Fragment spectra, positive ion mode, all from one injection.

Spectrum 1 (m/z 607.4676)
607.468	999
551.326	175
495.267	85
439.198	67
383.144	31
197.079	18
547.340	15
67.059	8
Best ion formula, uncertain: C35H68KO5+. This ion alone may not settle the call. RT 476 s.

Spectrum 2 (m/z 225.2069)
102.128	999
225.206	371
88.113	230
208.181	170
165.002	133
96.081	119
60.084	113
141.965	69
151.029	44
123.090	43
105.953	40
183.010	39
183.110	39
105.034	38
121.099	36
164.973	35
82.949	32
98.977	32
Losses from the precursor: NH3 to 208.181. Best ion formula, uncertain: C12H25N4+. This spectrum alone may not be enough to confirm it. RT 644 s.
Ranked candidates for C12H24N4 [M+H]+: CC1CC2NC(C)NC3NC(C)CC(N1)C23, p=10%; 5,12-dimethyl-1,4,8,11-tetrazacyclotetradeca-4,11-diene, CC1=NCCNCCC(C)=NCCNCC1, p=8%; CC1CC2NC(C)CC3NC(C)CC(N1)N32, p=3%; other, p=79%

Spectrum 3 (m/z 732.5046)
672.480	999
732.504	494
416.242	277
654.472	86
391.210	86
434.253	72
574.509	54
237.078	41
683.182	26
Losses from the precursor: C2H4O2 to 672.480. Formula candidates: C42H70NO9+ 0.14. RT 430 s.

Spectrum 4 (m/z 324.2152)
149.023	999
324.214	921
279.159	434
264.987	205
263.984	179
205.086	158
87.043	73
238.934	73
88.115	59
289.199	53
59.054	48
Low-mass fragments fit 87.043 C4H7O2+. Formula candidates: C18H30NO4+ 0.36. RT 750 s.

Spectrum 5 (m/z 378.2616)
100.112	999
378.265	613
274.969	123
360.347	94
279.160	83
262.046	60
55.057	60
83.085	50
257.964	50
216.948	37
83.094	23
Ion C22H36NO4+, likely [M+H]+ of C22H35NO4; structure open. A better scan would help confirm this. RT 466 s.
Ranked candidates for C22H35NO4 [M+H]+: CCCCCCCCOC(=O)c1ccccc1C(=O)OCCN(CC)CC, p=12%; other, p=88%

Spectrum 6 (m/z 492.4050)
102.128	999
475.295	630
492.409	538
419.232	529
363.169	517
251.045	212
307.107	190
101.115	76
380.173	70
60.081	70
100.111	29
Low-mass fragments fit 102.128 C6H16N+, 60.081 C3H10N+. RT 479 s.

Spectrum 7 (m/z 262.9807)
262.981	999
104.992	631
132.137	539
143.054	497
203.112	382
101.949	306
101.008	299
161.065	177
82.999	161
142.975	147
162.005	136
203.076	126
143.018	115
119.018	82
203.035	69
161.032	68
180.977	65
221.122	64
Unassigned. RT 572 s.

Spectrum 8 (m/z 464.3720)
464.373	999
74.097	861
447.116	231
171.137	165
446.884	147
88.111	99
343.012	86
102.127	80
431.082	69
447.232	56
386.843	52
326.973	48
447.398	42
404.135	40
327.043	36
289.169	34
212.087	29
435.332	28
Main product ions: 171.137 C10H19O2+, 102.127 C6H16N+, 88.111 C5H14N+, 74.097 C4H12N+. Best ion formula, uncertain: C28H50NO4+. RT 495 s.

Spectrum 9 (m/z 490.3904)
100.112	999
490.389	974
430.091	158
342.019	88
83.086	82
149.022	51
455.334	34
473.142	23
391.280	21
Fragments: 149.022 C8H5O3+, 100.112 C6H14N+, 83.086 C6H11+. Ion C30H52NO4+, likely [M+H]+ of C30H51NO4; structure open. RT 729 s.

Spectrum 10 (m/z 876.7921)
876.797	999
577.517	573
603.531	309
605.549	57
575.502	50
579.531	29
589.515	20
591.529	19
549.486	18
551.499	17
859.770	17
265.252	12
Best ion formula, uncertain: C55H106NO6+. A better scan would help confirm this. RT 637 s.

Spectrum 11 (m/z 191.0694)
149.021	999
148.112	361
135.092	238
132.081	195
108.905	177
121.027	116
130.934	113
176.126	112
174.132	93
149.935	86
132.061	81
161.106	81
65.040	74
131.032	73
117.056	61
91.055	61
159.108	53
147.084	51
Losses from the precursor: C3H6 to 149.021. Low-mass fragments fit 91.055 C7H7+. RT 591 s.

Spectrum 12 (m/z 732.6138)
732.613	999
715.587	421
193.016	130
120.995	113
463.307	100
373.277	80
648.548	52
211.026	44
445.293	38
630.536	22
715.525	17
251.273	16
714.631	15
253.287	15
Losses from the precursor: NH3 to 715.587. Ion C42H86NO6S+, likely [M+NH4]+ of C42H82O6S; structure open. RT 544 s.
Ranked candidates for C42H82O6S [M+NH4]+: octadecyl 3-(3-octadecoxy-3-oxopropyl)sulfonylpropanoate, CCCCCCCCCCCCCCCCCCOC(=O)CCS(=O)(=O)CCC(=O)OCCCCCCCCCCCCCCCCCC, p=36%; CC(C)CCCCCCCCCCCCCCCOC(=O)CCS(=O)(=O)CCC(=O)OCCCCCCCCCCCCCCCC(C)C (in silico), p=6%; other, p=58%

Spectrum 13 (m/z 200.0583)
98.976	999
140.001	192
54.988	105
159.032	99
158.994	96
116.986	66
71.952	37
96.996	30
Reads as calcium adduct ion (CaC7H14NO3+). RT 475 s.

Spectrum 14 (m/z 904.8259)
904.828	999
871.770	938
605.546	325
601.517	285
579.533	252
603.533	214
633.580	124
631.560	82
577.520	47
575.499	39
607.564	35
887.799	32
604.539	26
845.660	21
Best ion formula, uncertain: C57H110NO6+. This ion alone may not settle the call. RT 653 s.

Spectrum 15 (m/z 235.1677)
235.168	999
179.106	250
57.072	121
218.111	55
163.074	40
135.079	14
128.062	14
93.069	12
Tentatively 3,5-Ditert-butyl-4-hydroxybenzaldehyde, CC(C)(C)c1cc(C=O)cc(C(C)(C)C)c1O or a related isomer (C15H22O2, [M+H]+). RT 460 s.
Ranked candidates for C15H22O2 [M+H]+: 3,5-Ditert-butyl-4-hydroxybenzaldehyde, CC(C)(C)c1cc(C=O)cc(C(C)(C)C)c1O, p=42%; 3,5-Di-tert-butylsalicylaldehyde, CC(C)(C)c1cc(C=O)c(O)c(C(C)(C)C)c1, p=6%; other, p=52%

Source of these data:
Preparation in this study: Serum lipid extraction.
Method: LC-QTOF positive mode
Run type: standard
Material: lipid standards
Study: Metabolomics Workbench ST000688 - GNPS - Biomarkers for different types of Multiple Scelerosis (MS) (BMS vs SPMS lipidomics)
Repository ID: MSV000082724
